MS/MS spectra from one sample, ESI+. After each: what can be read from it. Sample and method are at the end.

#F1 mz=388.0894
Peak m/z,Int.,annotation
163.0397,730,C9H7O3+
164.0430,71,
181.0503,999,C9H9O4+
182.0537,96,
277.0930,105,
294.1195,73,
315.0489,52,
322.1509,160,
343.1039,238,
344.1071,43,
360.1305,338,
361.1338,59,
365.0858,55,
381.0599,39,
Assignment: Likely formula C15H14O11 ([M+NH4]+, ion C15H18NO11+). A better scan would help confirm this.

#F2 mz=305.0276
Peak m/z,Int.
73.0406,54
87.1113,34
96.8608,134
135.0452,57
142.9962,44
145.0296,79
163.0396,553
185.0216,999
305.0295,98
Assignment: Small ions: 73.0406 C2H5N2O+. Tentative formulas, best first: C12H10NaO8+ 0.15. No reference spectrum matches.

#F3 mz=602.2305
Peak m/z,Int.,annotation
69.0349,62,
85.0296,30,
96.8633,32,
97.0293,90,C5H5O2+
109.0295,28,
115.0399,999,C5H7O3+
127.0402,38,
129.0550,29,
133.0507,73,C5H9O4+
162.9838,25,
259.0826,100,C11H15O7+
277.0939,132,C11H17O8+
387.1304,135,
405.1418,114,C17H25O11+
Assignment: Likely formula C23H36O17 ([M+NH4]+, ion C23H40NO17+).

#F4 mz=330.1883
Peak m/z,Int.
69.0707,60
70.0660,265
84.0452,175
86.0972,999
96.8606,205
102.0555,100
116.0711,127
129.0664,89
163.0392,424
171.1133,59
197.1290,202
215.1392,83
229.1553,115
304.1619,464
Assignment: Small ions: 129.0664 C5H9N2O2+, 116.0711 C5H10NO2+, 102.0555 C4H8NO2+, 86.0972 C5H12N+, 84.0452 C4H6NO+, 70.0660 C4H8N+, 69.0707 C5H9+. No formula scored well. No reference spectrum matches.

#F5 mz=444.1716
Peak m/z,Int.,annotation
130.0865,114,
137.0598,67,C8H9O2+
138.0551,43,
146.0813,999,
147.0844,67,
154.0862,26,
163.0389,42,C9H7O3+
360.1281,33,
360.1497,32,
Assignment: Ion formula C16H30NO13+; adduct and structure open. Likely class: Organooxygen compounds. A better scan would help confirm this.

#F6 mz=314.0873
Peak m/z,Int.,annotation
119.0501,77,C8H7O+
147.0448,999,C9H7O2+
Assignment: Ion formula probably C13H16NO8+. Likely class: Cinnamic acids and derivatives.

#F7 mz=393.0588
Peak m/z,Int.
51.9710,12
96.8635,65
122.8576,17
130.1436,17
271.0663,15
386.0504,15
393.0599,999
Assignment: Ion formula C16H18KO9+; adduct and structure open. Another ion of the same compound would help confirm this.

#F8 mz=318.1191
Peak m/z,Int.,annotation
85.0298,66,C4H5O2+
96.8641,42,
121.0293,356,C7H5O2+
139.0398,999,C7H7O3+
145.0507,24,
300.1357,22,
Assignment: [M+NH4]+ of C13H16O8; a weak lead is Benzoic acid + 1O, O-Hex, O=C(O)c1ccc(OC2OC(CO)C(O)C(O)C2O)cc1 or something close to it. Likely class: Organooxygen compounds.
Possible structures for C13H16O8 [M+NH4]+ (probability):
Benzoic acid + 1O, O-Hex, O=C(O)c1ccc(OC2OC(CO)C(O)C(O)C2O)cc1, p=0.14
glucosyl salicylate, O=C(OC1OC(CO)C(O)C(O)C1O)c1ccccc1O, p=0.04
1-(4-Hydroxybenzoyl)glucose, O=C(OC1OC(CO)C(O)C(O)C1O)c1ccc(O)cc1, p=0.04
something else, p=0.78

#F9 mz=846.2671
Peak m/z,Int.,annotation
130.0865,98,
137.0599,61,C8H9O2+
138.0551,39,
146.0813,999,
147.0845,60,
154.0863,24,
163.0390,106,C9H7O3+
288.1805,21,
355.1025,70,C16H19O9+
360.1502,27,
375.0924,33,
846.2665,33,precursor
Assignment: Ion formula probably C36H48NO22+. A better scan would help confirm this.

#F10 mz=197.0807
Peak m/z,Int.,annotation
55.0190,25,
73.0293,255,C3H5O2+
96.8600,21,
119.0499,21,
125.0601,308,C7H9O2+
149.0605,21,
151.0392,999,C8H7O3+
151.0760,45,C9H11O2+
179.0704,404,C10H11O3+
197.0806,118,precursor
Assignment: Tentatively beta-Hydroxypropiovanillone, COc1cc(C(=O)CCO)ccc1O (C10H12O4, [M+H]+). Likely class: Organooxygen compounds.
Possible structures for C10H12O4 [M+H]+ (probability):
beta-Hydroxypropiovanillone, COc1cc(C(=O)CCO)ccc1O, p=0.57
3-hydroxy-1-(3-hydroxy-4-methoxyphenyl)propan-1-one, COc1ccc(C(=O)CCO)cc1O, p=0.03
something else, p=0.40

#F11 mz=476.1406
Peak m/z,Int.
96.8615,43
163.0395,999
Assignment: Tentative formulas, best first: C19H26NO13+ 0.71. If right, neutral C19H22O13, [M+NH4]+. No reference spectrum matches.

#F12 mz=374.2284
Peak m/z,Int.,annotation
86.0973,999,C5H12N+
96.8615,25,
130.0506,30,
147.0445,68,C9H7O2+
148.0608,138,C5H10NO4+
199.1810,408,C11H23N2O+
227.1759,386,C12H23N2O2+
261.1456,90,C11H21N2O5+
374.2309,74,precursor
Assignment: [M+H]+ of C17H31N3O6; a weak lead is Ile-Ile-Glu, CCC(C)C(N)C(=O)NC(C(=O)NC(CCC(=O)O)C(=O)O)C(C)CC or something close to it.
Possible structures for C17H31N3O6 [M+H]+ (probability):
Ile-Ile-Glu, CCC(C)C(N)C(=O)NC(C(=O)NC(CCC(=O)O)C(=O)O)C(C)CC, p=0.16
Leu-Leu-Glu, CC(C)CC(N)C(=O)NC(CC(C)C)C(=O)NC(CCC(=O)O)C(=O)O, p=0.10
Ile-Leu-Glu, CCC(C)C(N)C(=O)NC(CC(C)C)C(=O)NC(CCC(=O)O)C(=O)O, p=0.07
Leu-Ile-Glu, CCC(C)C(NC(=O)C(N)CC(C)C)C(=O)NC(CCC(=O)O)C(=O)O, p=0.05
something else, p=0.62

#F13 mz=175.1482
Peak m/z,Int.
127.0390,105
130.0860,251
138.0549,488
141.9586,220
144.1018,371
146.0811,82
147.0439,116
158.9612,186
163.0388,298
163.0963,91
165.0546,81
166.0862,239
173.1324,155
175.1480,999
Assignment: No formula scored well. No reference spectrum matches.

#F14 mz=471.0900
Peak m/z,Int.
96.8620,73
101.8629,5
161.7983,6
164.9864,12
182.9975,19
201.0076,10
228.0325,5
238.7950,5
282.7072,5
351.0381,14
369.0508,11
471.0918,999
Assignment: Ion formula C18H24KO12+; adduct and structure open. Another ion of the same compound would help confirm this.

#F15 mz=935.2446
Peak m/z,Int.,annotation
89.0394,28,
117.0340,24,
135.0444,47,C8H7O2+
145.0288,46,C9H5O2+
163.0394,532,C9H7O3+
181.0499,26,
303.0506,999,C15H11O7+
325.0922,29,
449.1088,229,C21H21O11+
Assignment: Likely formula C42H46O24 ([M+H]+, ion C42H47O24+). Likely class: Flavonoids.
Possible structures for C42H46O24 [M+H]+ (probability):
CC1OC(Oc2cc(O)c3c(=O)c(OC4OC(CO)C(O)C(O)C4OC4OC(COC(=O)C=Cc5ccc(O)c(O)c5)C(O)C(O)C4O)c(-c4ccc(O)c(O)c4)oc3c2)C(O)C(O)C1O, p=0.13
something else, p=0.87

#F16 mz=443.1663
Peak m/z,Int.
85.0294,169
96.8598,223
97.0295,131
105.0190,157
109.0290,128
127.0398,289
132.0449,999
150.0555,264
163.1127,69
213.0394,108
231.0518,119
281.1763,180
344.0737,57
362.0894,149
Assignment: Small ions: 163.1127 C11H15O+, 127.0398 C6H7O3+, 105.0190 C3H5O4+, 97.0295 C5H5O2+, 85.0294 C4H5O2+. Tentative formulas, best first: C19H27N2O10+ 0.38. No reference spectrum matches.

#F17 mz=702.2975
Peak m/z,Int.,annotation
157.0654,20,
159.0812,29,
174.0682,32,
189.0918,136,C12H13O2+
201.0920,51,C13H13O2+
219.1026,999,C13H15O3+
237.1131,21,
Assignment: [M+NH4]+ of C32H44O16; a weak lead is COc1cc(C2c3cc(O)c(OC)cc3CC(CO)C2COC2OC(CO)C(O)C(O)C2OC2OC(CO)C(O)C(O)C2O)ccc1O or something close to it. Likely class: Lignan glycosides.
Possible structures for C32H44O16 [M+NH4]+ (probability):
COc1cc(C2c3cc(O)c(OC)cc3CC(CO)C2COC2OC(CO)C(O)C(O)C2OC2OC(CO)C(O)C(O)C2O)ccc1O, p=0.13
Clemastanin B, COc1cc(CC2COC(c3ccc(OC4OC(CO)C(O)C(O)C4O)c(OC)c3)C2CO)ccc1OC1OC(CO)C(O)C(O)C1O, p=0.08
something else, p=0.79

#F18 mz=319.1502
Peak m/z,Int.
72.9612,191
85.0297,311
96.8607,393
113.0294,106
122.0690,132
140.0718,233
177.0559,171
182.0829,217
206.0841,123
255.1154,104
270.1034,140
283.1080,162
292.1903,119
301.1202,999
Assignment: Small ions: 140.0718 C7H10NO2+, 85.0297 C4H5O2+. No formula scored well. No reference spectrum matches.

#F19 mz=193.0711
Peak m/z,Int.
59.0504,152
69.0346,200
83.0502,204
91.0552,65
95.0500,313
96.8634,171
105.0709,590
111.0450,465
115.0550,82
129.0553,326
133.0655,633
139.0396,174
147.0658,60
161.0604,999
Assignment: Ion formula C7H13O6+; adduct and structure open. Much of the strong signal is not assigned to this ion.

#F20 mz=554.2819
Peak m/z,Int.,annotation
146.0815,50,
286.0929,46,C12H16NO7+
296.1865,278,C16H26NO4+
297.1898,44,
298.2020,999,C16H28NO4+
299.2052,175,
339.1082,33,
406.2080,54,C18H32NO9+
433.1351,54,
Assignment: Ion formula C24H44NO13+; adduct and structure open. A better scan would help confirm this.

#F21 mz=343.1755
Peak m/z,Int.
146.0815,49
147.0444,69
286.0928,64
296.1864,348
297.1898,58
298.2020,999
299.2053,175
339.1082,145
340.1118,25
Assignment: Ion formula C17H27O7+; adduct and structure open. A better scan would help confirm this. Much of the strong signal is not assigned to this ion.

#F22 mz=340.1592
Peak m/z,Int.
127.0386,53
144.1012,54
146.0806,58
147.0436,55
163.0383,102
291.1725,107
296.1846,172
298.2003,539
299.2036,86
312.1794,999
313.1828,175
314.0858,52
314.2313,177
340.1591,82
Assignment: Ion formula C13H26NO9+; adduct and structure open. A better scan would help confirm this. Much of the strong signal is not assigned to this ion.

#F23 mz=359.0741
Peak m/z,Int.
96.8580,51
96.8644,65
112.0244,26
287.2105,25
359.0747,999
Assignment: Ion formula C16H16NaO8+; adduct and structure open. Another ion of the same compound would help confirm this.

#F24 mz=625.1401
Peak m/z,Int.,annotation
287.0562,999,C15H11O6+
449.1097,75,C21H21O11+
463.0891,76,C21H19O12+
625.1426,73,precursor
Assignment: Likely formula C27H28O17 ([M+H]+, ion C27H29O17+). Likely class: Flavonoids.
Possible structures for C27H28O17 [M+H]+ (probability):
Luteolin 4'-glucoside 7-galacturonide, O=C(O)C1OC(Oc2cc(O)c3c(=O)cc(-c4ccc(OC5OC(CO)C(O)C(O)C5O)c(O)c4)oc3c2)C(O)C(O)C1O, p=0.13
O=C(O)C1OC(OC2C(Oc3cc(O)c4c(=O)cc(-c5ccc(O)c(O)c5)oc4c3)OC(CO)C(O)C2O)C(O)C(O)C1O, p=0.04
something else, p=0.83

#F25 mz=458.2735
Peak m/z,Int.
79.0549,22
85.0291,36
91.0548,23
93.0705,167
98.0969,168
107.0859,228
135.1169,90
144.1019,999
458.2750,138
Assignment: Small ions: 135.1169 C10H15+, 107.0859 C8H11+, 98.0969 C6H12N+, 93.0705 C7H9+. Tentative formulas, best first: C23H40NO8+ 0.27. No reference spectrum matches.

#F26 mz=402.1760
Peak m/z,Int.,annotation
96.8610,177,
96.8655,40,
103.0395,24,
145.0295,131,C9H5O2+
177.0554,999,C10H9O3+
195.0660,904,C10H11O4+
240.0938,31,
385.2091,33,
Assignment: Ion formula probably C18H28NO9+.

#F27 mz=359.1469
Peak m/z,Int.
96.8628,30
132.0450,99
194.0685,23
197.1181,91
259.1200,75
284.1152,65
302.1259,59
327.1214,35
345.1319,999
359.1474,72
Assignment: No formula scored well. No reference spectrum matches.

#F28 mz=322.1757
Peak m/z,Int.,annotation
55.0555,63,C4H7+
57.0835,35,
72.0817,999,C4H10N+
96.8583,112,
96.8650,121,
120.0814,462,C8H10N+
129.1029,85,C6H13N2O+
157.0977,350,C7H13N2O2+
166.0866,584,C9H12NO2+
177.1032,162,C10H13N2O+
187.9615,41,
194.9329,35,
223.1081,333,C11H15N2O3+
322.1783,144,precursor
Assignment: Likely Val-Gly-Phe, CC(C)C(N)C(=O)NCC(=O)NC(Cc1ccccc1)C(=O)O or a close isomer (C16H23N3O4, [M+H]+). Likely class: Polypeptides.
Possible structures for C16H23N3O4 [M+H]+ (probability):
Val-Gly-Phe, CC(C)C(N)C(=O)NCC(=O)NC(Cc1ccccc1)C(=O)O, p=0.71
something else, p=0.29

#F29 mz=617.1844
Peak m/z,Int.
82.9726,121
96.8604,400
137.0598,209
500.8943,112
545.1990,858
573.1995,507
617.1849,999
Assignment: Ion formula probably C28H34NaO14+.
